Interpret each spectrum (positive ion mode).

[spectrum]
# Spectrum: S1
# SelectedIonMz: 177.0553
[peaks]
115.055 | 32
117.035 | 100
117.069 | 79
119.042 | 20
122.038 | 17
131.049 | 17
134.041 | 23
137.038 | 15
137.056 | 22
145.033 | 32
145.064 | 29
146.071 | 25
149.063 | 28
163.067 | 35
Ion formula probably C10H9O3+. Retention 2.2 min. Energy setting: 20.

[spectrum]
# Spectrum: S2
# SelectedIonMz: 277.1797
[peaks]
115.055 | 33 (C9H7+)
116.063 | 8
117.069 | 32 (C9H9+)
117.075 | 26
118.075 | 17
122.038 | 7
137.060 | 100 (C8H9O2+)
138.051 | 8
138.069 | 18
143.041 | 9
145.060 | 29
145.070 | 42
160.056 | 11
177.091 | 66 (C11H13O2+)
Ion formula C17H25O3+; adduct and structure open. Retention 2.2 min. Energy setting: 20.
Structure candidates for C17H26O4 [M+H-H2O]+, most likely first: 6-Gingerol, CCCCCC(O)CC(=O)CCc1ccc(O)c(OC)c1 46% | other 54%

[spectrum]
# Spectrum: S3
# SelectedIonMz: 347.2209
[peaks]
117.034 | 21 (C8H5O+)
137.060 | 13 (C8H9O2+)
143.049 | 9 (C10H7O+)
145.029 | 59 (C9H5O2+)
146.028 | 4
149.064 | 6
155.146 | 7
171.043 | 4 (C11H7O2+)
175.072 | 5
177.056 | 100 (C10H9O3+)
178.059 | 17
197.157 | 6
329.210 | 6 (C21H29O3+ loss of H2O)
347.224 | 11 (precursor)
Likely CCCCCCCCCC(=O)C=C(O)C=Cc1ccc(O)c(OC)c1 (C21H30O4, [M+H]+). Retention 2.3 min. Energy setting: 20.
Structure candidates for C21H30O4 [M+H]+, most likely first: CCCCCCCCCC(=O)C=C(O)C=Cc1ccc(O)c(OC)c1 74% | other 26%

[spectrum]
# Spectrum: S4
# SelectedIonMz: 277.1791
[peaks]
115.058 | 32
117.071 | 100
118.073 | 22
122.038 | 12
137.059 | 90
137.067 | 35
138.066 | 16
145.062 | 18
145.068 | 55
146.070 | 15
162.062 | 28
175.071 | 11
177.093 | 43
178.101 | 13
Ion formula C17H25O3+; adduct and structure open. Some main peaks are unassigned, so the spectrum may be mixed. Retention 2.3 min. Energy setting: 20.

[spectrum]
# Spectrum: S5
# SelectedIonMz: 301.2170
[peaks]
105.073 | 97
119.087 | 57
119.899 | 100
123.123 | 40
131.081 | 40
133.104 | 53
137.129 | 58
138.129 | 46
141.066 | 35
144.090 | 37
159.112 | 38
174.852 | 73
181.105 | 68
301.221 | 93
By mass alone: 138.129 C9H16N+. Retention 2.3 min. Energy setting: 20.

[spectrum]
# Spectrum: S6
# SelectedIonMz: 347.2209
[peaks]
117.029 | 10
117.037 | 16
118.038 | 6
137.060 | 16 (C8H9O2+)
143.046 | 9
145.030 | 55 (C9H5O2+)
146.033 | 8
155.146 | 6
177.055 | 100 (C10H9O3+)
178.062 | 13
197.154 | 7 (C12H21O2+ (*C(O)=CC(=O)CCCCCCCCC))
203.068 | 6
329.206 | 6
347.225 | 15 (precursor)
Likely CCCCCCCCCC(=O)C=C(O)C=Cc1ccc(O)c(OC)c1 (C21H30O4, [M+H]+). Retention 2.3 min. Energy setting: 20.
Structure candidates for C21H30O4 [M+H]+, most likely first: CCCCCCCCCC(=O)C=C(O)C=Cc1ccc(O)c(OC)c1 73% | other 27%

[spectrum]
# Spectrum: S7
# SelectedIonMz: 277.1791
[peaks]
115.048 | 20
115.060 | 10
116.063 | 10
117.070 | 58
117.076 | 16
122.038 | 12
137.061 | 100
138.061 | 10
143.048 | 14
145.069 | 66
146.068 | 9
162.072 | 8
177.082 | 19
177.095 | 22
Ion formula C17H25O3+; adduct and structure open. This scan alone may not settle the call. Some main peaks are unassigned, so the spectrum may be mixed. Retention 2.3 min. Energy setting: 20.

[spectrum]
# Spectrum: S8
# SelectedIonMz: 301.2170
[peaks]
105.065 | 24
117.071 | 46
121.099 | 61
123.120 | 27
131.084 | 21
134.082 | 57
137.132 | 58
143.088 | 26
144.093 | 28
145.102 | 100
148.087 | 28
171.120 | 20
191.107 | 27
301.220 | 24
Ion formula probably C20H29O2+. Some main peaks are unassigned, so the spectrum may be mixed. Retention 2.3 min. Energy setting: 20.

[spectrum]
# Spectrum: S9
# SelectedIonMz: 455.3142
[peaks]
109.107 | 3
120.090 | 4
127.110 | 4
128.110 | 4
133.100 | 5
135.117 | 9 (C10H15+)
137.061 | 100 (C8H9O2+)
138.063 | 10
151.082 | 5
175.140 | 3
249.116 | 5
259.240 | 10 (C19H31+)
303.209 | 4
455.310 | 4
Ion formula probably C29H43O4+. This scan alone may not settle the call. Retention 2.3 min. Energy setting: 20.

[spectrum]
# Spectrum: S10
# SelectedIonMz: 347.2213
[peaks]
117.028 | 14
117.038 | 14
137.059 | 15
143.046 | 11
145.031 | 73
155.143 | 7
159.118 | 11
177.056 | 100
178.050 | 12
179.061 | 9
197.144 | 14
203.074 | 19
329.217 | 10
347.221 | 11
Ion formula probably C21H31O4+. This scan alone may not settle the call. Some main peaks are unassigned, so the spectrum may be mixed. Retention 2.3 min. Energy setting: 20.

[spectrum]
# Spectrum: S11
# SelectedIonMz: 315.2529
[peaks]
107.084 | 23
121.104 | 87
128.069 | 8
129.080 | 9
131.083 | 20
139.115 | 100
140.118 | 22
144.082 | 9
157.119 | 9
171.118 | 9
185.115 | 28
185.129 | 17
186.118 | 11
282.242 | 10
Ion formula C18H35O4+; adduct and structure open. Some main peaks are unassigned, so the spectrum may be mixed. Retention 2.3 min. Energy setting: 20.

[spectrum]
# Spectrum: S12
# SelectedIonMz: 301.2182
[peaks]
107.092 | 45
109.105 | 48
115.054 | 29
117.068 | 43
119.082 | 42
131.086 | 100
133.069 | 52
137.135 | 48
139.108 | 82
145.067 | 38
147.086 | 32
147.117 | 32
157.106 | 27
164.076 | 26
Ion formula probably C20H29O2+. This scan alone may not settle the call. Some main peaks are unassigned, so the spectrum may be mixed. Retention 2.3 min. Energy setting: 20.

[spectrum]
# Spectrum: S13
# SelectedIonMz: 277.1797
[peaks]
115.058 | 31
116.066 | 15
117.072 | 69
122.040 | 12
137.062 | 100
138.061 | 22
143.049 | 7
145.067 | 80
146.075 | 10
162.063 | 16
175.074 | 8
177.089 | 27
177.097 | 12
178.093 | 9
Ion formula C17H25O3+; adduct and structure open. This scan alone may not settle the call. Some main peaks are unassigned, so the spectrum may be mixed. Retention 2.3 min. Energy setting: 20.

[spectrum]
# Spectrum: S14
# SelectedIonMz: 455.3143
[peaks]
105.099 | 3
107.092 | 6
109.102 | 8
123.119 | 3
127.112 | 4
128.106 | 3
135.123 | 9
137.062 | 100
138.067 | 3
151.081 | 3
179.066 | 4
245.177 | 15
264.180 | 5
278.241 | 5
Ion formula probably C29H43O4+. This scan alone may not settle the call. Some main peaks are unassigned, so the spectrum may be mixed. Retention 2.3 min. Energy setting: 20.

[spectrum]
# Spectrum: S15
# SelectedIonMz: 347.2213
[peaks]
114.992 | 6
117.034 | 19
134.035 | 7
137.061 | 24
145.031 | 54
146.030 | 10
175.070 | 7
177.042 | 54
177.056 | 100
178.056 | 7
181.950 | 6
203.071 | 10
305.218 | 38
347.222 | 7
C21H31O4+; most likely C21H30O4 as [M+H]+. No structure assigned. Some main peaks are unassigned, so the spectrum may be mixed. Retention 2.3 min. Energy setting: 20.

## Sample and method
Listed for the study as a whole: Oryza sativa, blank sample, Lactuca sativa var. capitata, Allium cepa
Acquired on: Waters Xevo G2 Q-Tof
Sample metadata: tissue: rhizome; organism: Zingiber officinale
Project: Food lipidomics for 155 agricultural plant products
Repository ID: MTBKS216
